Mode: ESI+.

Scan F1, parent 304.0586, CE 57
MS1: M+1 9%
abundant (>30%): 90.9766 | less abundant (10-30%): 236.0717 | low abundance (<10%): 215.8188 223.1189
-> Likely inorganic or metal-containing ion. Retention time: 7.5 min.

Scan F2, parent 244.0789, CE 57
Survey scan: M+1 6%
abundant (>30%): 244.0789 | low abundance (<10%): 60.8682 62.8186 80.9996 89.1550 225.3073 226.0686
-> C8H15NNaO6+; most likely C8H15NO6 as [M+Na]+. No structure assigned. This scan alone may not settle the call. Retention time: 7.5 min.
Annotated peaks: m/z 244.0789 C8H15NNaO6+ precursor | m/z 226.0686 C8H13NNaO5+ (loss of H2O)
Chance of each structure for C8H15NO6 [M+Na]+: N-Acetyl-D-Mannosamine, CC(=O)NC(C=O)C(O)C(O)C(O)CO 30% | something else 70%

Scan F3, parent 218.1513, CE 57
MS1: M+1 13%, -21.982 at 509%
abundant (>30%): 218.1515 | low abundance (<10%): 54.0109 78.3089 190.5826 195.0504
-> The ion is C12H21NNaO+. This ion alone may not settle the call. Retention time: 7.6 min.

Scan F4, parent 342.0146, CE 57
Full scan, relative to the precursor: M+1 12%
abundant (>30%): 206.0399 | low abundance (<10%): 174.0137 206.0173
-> Tentative formulas, best first: C15H8ClF3NO3+, score 0.30. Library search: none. Retention time: 7.6 min.

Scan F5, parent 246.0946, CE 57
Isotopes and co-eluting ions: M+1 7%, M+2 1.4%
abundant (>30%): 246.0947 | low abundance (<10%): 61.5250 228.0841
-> The ion is C8H17NNaO6+. This scan alone may not settle the call. Retention time: 7.6 min.
Annotated peaks: m/z 246.0947 C8H17NNaO6+ precursor | m/z 228.0841 C8H15NNaO5+ (loss of H2O)
Chance of each structure for C8H17NO6 [M+Na]+: N-(1,3,4,5,6-pentahydroxyhexan-2-yl)acetamide, CC(=O)NC(CO)C(O)C(O)C(O)CO 32% | something else 68%

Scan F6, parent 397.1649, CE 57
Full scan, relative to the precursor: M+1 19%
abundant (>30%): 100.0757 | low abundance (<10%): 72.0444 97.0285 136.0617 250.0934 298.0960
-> [M]+ of C16H25N6O4S, probably CC(=O)NCCC[S+](C)CC1OC(n2cnc3c(N)ncnc32)C(O)C1O. Class: 5'-deoxyribonucleosides. Retention time: 7.6 min.
Annotated peaks: m/z 298.0960 C11H16N5O3S+ (loss of C5H9NO) | m/z 250.0934 C10H12N5O3+ (loss of C6H13NOS) | m/z 136.0617 C5H6N5+ protonated adenine | m/z 100.0757 C5H10NO+ | m/z 97.0285 C5H5O2+ | m/z 72.0444 C3H6NO+
Chance of each structure for C16H25N6O4S [M]+: CC(=O)NCCC[S+](C)CC1OC(n2cnc3c(N)ncnc32)C(O)C1O 76% | something else 24%

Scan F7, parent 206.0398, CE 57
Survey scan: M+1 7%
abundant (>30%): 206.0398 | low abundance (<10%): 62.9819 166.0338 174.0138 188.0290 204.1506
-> Losses from the precursor: H2O to 188.0290, CH4O to 174.0138. Formula: undetermined. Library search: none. Retention time: 7.6 min.

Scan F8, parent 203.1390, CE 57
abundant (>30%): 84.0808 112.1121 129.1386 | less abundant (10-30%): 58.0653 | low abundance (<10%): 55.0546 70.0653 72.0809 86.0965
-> C9H19N2O3+; most likely C9H18N2O3 as [M+H]+. No structure assigned. The spectrum may be mixed. Retention time: 7.7 min.
Annotated peaks: m/z 129.1386 C7H17N2+ (loss of C2H2O3) | m/z 112.1121 C7H14N+ (loss of C2H5NO3) | m/z 86.0965 C5H12N+ (loss of C4H7NO3) | m/z 84.0808 C5H10N+ (loss of C4H9NO3) | m/z 72.0809 C4H10N+ (loss of C5H9NO3) | m/z 58.0653 C3H8N+ (loss of C6H11NO3)

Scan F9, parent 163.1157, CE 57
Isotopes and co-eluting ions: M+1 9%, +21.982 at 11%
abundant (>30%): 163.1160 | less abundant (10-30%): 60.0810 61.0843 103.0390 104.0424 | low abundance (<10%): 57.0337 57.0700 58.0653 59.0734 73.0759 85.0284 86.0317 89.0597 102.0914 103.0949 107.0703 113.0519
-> The ion is C7H16NO3+. Class: Organonitrogen compounds. The selected precursor is its M+1 isotope peak. Retention time: 7.8 min.

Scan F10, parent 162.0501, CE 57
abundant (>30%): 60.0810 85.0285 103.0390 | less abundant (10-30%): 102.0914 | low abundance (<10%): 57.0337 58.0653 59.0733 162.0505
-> Formula: undetermined. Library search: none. The spectrum may be mixed. Retention time: 7.8 min.

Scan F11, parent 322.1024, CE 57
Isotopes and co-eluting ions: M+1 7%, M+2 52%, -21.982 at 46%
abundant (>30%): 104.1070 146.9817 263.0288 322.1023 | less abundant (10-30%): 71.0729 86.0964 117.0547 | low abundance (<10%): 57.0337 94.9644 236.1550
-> Likely the lipid LPC 2:0 (C10H22NO7P, [M+Na]+). Retention time: 7.8 min.
Annotated peaks: m/z 322.1023 C10H22NNaO7P+ precursor | m/z 263.0288 C7H13NaO7P+ (loss of C3H9N) | m/z 146.9817 C2H5NaO4P+ (loss of C8H17NO3) | m/z 117.0547 C5H9O3+ | m/z 104.1070 C5H14NO+ | m/z 86.0964 C5H12N+ | m/z 57.0337 C3H5O+

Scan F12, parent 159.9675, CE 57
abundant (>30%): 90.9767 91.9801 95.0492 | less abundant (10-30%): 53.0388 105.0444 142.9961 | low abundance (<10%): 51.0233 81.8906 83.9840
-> Formula: undetermined. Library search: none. The spectrum may be mixed. Retention time: 7.8 min.

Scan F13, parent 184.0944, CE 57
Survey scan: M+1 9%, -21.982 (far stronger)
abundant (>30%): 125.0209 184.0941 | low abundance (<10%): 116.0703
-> The ion is C7H15NNaO3+. Retention time: 7.8 min.
Annotated peaks: m/z 184.0941 C7H15NNaO3+ precursor | m/z 125.0209 C4H6NaO3+ (loss of C3H9N)
Chance of each structure for C7H16NO3 [M+Na]+: Carnitine, C[N+](C)(C)CC(O)CC(=O)O 24% | something else 76%

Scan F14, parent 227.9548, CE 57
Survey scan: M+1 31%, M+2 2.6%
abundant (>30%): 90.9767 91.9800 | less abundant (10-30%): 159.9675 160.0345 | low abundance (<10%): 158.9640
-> Likely inorganic or metal-containing ion. Retention time: 7.8 min.

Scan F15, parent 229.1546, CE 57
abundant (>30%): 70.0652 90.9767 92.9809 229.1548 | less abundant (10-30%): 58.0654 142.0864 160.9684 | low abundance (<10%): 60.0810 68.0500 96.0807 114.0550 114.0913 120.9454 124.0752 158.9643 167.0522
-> Tentative composition C11H21N2O3+. This spectrum alone may not be enough to confirm it. The spectrum may be mixed. Retention time: 7.9 min.

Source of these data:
Sample origin: Homo sapiens
Mass spectrometer: Thermo Q Exactive HF hybrid Orbitrap
Strain: A549
Treatment: mock infection (DMEM only)
Material: A549 cells
Time: 4 days
Run details: genotype: Human
Data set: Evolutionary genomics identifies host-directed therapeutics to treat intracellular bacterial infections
